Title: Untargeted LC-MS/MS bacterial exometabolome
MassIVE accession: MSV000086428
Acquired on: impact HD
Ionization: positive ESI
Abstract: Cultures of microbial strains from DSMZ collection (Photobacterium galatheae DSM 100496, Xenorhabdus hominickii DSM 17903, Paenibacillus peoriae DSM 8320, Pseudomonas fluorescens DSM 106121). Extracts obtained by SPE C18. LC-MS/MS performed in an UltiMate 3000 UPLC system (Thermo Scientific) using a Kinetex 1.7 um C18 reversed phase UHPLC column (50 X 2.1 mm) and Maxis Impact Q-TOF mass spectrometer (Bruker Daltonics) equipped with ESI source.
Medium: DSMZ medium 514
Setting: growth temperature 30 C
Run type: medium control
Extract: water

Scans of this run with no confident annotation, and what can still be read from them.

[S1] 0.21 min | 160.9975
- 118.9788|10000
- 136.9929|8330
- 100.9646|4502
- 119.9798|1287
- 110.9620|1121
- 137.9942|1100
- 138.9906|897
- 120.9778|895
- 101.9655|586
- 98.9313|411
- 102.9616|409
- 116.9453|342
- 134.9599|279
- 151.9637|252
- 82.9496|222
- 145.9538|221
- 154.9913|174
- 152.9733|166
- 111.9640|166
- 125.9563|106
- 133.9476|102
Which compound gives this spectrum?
Reads as inorganic or metal-containing ion.

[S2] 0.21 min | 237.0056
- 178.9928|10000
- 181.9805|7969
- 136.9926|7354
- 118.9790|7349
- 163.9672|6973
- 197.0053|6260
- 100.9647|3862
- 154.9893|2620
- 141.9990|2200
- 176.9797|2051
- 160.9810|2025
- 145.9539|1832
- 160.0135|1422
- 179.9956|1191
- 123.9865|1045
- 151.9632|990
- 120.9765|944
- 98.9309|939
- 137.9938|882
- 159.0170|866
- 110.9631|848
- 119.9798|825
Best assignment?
Reads as inorganic or metal-containing ion.

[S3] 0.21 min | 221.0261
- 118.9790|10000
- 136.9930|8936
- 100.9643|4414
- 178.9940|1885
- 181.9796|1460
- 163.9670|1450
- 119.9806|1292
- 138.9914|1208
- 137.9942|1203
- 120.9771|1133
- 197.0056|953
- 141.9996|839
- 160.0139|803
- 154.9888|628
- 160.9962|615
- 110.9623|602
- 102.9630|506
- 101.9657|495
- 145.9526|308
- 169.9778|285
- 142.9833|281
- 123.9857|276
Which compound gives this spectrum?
Reads as inorganic or metal-containing ion.

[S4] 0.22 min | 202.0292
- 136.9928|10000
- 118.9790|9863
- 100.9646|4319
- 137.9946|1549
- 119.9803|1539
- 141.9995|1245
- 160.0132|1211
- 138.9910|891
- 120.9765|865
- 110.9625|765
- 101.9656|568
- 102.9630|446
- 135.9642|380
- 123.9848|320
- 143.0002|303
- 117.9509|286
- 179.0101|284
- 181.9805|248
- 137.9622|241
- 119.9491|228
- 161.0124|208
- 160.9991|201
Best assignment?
Reads as inorganic or metal-containing ion.

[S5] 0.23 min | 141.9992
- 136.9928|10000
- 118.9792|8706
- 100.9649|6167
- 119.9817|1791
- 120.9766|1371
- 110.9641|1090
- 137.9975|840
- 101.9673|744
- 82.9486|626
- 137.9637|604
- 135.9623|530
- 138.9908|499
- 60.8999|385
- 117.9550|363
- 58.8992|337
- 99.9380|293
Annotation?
Reads as inorganic or metal-containing ion.

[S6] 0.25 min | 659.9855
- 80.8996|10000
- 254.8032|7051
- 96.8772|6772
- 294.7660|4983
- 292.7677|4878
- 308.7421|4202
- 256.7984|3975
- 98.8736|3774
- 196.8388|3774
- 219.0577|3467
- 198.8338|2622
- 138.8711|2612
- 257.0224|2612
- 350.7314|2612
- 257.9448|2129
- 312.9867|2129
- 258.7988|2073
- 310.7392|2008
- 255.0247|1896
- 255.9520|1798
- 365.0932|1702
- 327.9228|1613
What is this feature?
Reads as inorganic or metal-containing ion. This scan alone may not settle the call.

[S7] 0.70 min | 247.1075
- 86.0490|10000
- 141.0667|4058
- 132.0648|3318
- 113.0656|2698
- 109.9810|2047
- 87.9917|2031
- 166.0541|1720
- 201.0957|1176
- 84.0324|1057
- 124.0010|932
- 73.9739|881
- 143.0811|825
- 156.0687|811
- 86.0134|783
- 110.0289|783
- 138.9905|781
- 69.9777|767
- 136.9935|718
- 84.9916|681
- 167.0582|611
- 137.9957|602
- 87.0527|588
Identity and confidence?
No formula scored well. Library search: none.

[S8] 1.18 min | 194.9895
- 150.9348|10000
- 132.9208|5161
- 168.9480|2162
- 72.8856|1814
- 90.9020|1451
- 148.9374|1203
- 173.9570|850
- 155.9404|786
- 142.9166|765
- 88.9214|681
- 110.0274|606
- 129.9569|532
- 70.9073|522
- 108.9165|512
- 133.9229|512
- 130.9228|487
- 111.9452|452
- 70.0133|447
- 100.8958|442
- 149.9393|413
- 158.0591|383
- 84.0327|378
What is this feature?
Reads as inorganic or metal-containing ion.

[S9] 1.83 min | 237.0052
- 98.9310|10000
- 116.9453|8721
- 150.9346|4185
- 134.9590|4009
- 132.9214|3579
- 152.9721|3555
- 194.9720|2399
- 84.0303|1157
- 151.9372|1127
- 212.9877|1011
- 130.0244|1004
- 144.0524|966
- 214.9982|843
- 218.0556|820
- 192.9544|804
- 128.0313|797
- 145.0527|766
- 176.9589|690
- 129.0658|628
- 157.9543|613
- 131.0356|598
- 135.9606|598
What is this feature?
Reads as inorganic or metal-containing ion.

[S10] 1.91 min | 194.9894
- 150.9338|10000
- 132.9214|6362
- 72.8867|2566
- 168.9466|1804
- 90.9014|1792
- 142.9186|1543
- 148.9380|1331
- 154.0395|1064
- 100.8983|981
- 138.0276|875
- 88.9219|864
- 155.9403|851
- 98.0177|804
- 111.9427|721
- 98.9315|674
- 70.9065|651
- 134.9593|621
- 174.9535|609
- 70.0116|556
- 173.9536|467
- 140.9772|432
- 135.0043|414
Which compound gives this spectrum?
Reads as inorganic or metal-containing ion.

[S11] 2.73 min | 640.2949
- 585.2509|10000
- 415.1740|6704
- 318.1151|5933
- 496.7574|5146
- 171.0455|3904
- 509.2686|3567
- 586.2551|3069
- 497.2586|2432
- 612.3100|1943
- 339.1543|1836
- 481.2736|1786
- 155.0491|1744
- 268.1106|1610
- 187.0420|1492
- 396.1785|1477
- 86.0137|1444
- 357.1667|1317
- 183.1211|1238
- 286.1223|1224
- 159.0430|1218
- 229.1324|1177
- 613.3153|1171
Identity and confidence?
Candidate ion formulas, none certain: C38H42NO8+ 0.15. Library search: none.

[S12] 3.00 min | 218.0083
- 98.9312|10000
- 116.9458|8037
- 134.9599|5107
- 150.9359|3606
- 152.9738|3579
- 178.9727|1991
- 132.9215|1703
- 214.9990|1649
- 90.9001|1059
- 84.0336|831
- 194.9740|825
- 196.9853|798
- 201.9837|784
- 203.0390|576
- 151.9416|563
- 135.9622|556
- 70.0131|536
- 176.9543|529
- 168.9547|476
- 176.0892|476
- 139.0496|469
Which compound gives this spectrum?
Reads as inorganic or metal-containing ion.

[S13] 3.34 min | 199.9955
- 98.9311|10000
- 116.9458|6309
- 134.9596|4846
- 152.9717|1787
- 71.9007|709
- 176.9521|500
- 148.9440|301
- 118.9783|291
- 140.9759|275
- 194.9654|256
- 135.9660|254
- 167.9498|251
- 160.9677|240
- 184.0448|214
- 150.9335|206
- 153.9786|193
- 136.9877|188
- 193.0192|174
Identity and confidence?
Reads as inorganic or metal-containing ion.

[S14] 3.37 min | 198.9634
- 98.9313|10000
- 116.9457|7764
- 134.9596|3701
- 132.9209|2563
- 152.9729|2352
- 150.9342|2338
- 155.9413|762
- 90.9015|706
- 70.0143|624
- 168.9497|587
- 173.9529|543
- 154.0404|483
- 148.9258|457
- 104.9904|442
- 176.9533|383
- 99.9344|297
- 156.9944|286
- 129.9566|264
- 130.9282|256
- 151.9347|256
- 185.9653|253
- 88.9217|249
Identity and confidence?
Reads as inorganic or metal-containing ion.

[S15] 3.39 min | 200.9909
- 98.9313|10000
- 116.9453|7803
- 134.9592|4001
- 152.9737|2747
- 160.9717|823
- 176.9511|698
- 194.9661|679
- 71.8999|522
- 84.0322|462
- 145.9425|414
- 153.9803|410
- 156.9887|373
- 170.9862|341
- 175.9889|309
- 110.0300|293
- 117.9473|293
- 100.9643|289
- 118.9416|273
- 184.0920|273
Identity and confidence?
Reads as inorganic or metal-containing ion.
